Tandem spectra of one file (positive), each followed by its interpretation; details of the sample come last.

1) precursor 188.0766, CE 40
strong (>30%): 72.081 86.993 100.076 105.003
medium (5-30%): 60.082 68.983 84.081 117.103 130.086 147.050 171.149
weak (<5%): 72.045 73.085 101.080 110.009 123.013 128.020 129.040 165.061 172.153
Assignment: Small ions: 117.103 C5H13N2O+. No confident formula. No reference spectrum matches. The spectrum may be mixed. RT 0.4 min.

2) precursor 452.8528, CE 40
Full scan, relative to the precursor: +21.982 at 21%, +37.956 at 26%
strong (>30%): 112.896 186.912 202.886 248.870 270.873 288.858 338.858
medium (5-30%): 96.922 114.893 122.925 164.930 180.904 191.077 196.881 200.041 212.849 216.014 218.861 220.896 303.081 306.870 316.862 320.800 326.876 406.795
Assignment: Reads as inorganic or metal-containing ion. RT 0.4 min.

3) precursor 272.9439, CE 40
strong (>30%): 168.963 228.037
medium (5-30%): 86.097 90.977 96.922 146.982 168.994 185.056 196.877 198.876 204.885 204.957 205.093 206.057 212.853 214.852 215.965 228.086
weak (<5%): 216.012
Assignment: Reads as inorganic or metal-containing ion. A better scan would help confirm this. The spectrum may be mixed. RT 0.4 min.

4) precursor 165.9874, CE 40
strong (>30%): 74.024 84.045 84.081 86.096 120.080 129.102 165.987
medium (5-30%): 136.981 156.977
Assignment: No confident formula. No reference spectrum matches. RT 0.5 min.

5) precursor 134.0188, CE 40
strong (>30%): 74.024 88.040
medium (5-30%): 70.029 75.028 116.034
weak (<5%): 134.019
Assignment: No confident formula. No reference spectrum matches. The spectrum may be mixed. RT 0.5 min.

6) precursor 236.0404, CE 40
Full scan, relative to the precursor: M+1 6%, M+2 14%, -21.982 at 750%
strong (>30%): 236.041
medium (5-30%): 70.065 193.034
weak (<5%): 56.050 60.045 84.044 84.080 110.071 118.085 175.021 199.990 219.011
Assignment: The ion is C6H12KN3NaO3+. This ion alone may not settle the call. RT 0.5 min.
Annotated peaks: 236.041: C6H12KN3NaO3+ (precursor); 84.080: C5H10N+; 84.044: C4H6NO+; 70.065: C4H8N+; 60.045: C2H6NO+; 56.050: C3H6N+

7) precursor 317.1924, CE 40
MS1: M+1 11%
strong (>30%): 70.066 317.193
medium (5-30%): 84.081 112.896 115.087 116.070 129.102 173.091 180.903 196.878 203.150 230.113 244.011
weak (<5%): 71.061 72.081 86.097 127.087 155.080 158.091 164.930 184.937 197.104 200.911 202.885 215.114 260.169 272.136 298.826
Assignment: Small ions: 116.070 C5H10NO2+, 115.087 C5H11N2O+, 86.097 C5H12N+, 84.081 C5H10N+, 72.081 C4H10N+, 71.061 C3H7N2+, 70.066 C4H8N+. No confident formula. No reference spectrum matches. RT 0.5 min.

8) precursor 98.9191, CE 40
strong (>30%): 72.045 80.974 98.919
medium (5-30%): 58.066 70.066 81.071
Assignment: No confident formula. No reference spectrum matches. The spectrum may be mixed. RT 0.5 min.

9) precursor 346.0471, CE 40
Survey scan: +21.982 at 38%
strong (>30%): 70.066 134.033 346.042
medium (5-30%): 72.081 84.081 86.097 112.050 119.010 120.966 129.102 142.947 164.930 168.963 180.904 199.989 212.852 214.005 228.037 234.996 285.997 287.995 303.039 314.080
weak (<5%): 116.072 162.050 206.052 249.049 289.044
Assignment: Neutral losses: C5H8O4 to 214.005, C6H10O4 to 199.989. Small ions: 129.102 C6H13N2O+, 86.097 C5H12N+, 84.081 C5H10N+, 72.081 C4H10N+, 70.066 C4H8N+. No confident formula. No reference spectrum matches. RT 0.5 min.

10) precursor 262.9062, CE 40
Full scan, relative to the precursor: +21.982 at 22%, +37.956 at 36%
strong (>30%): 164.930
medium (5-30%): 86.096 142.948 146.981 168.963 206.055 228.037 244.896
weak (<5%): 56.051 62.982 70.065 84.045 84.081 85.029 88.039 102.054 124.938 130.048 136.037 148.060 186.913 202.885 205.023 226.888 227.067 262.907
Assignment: Reads as inorganic or metal-containing ion. RT 0.6 min.

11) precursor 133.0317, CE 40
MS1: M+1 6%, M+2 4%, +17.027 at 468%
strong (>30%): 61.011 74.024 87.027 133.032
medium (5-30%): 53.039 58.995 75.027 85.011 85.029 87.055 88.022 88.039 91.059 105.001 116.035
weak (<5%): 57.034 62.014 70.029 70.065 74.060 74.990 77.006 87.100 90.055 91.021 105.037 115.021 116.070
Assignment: Ion C5H9O2S+, likely [M+H]+ of C5H8O2S; structure open. A better scan would help confirm this. RT 0.6 min.
Ranked candidates for C5H8O2S [M+H]+: 3-methylsulfanyloxolan-2-one, CSC1CCOC1=O (0.38); none of these (0.62)
Annotated peaks: 133.032: C5H9O2S+ (precursor); 105.001: C3H5O2S+; 87.027: C4H7S+; 85.029: C4H5O2+; 85.011: C4H5S+; 74.990: C2H3OS+; 61.011: C2H5S+; 58.995: C2H3S+; 57.034: C3H5O+; 53.039: C4H5+

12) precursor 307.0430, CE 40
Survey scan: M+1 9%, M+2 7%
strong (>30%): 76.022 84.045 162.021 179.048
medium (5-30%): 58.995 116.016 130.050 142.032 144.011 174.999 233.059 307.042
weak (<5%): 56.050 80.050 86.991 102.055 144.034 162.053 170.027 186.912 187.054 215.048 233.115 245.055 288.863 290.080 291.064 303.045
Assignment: Best ion formula, uncertain: C10H12KN4O5+. This ion alone may not settle the call. Some main peaks are unassigned, so the spectrum may be mixed. RT 0.6 min.

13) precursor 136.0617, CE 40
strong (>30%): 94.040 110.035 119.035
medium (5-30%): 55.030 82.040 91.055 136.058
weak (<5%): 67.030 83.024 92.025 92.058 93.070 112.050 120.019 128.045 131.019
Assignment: The ion is C5H6N5+. May be an in-source fragment. The spectrum may be mixed. RT 0.7 min.
Annotated peaks: 119.035: C5H3N4+; 94.040: C4H4N3+; 82.040: C3H4N3+; 55.030: C2H3N2+

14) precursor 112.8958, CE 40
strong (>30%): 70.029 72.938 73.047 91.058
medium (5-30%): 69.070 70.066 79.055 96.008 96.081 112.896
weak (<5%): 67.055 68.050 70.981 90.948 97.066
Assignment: No confident formula. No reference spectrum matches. The spectrum may be mixed. RT 1.2 min.

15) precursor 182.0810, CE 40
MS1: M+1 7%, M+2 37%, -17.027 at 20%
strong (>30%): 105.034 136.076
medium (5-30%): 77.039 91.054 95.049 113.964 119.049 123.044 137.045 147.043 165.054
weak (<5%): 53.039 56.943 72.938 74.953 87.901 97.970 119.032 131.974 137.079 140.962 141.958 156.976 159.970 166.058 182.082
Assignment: Ion C9H12NO3+, likely [M+H]+ of C9H11NO3; structure open. RT 2.2 min.
Annotated peaks: 182.082: C9H12NO3+ (precursor); 165.054: C9H9O3+; 147.043: C9H7O2+; 136.076: C8H10NO+; 123.044: C7H7O2+; 119.049: C8H7O+; 105.034: C7H5O+; 95.049: C6H7O+; 91.054: C7H7+; 77.039: C6H5+

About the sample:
Sample origin: Homo sapiens
Instrument: Thermo Q Exactive HF-X Orbitrap
Strain: SNU-668 Erastin-resistant
Method: positive ion mode
Genotype: non-targeting control shRNA
Material: gastric cancer cells
Sample metadata: treatment: Control; sample source: NC3
Project: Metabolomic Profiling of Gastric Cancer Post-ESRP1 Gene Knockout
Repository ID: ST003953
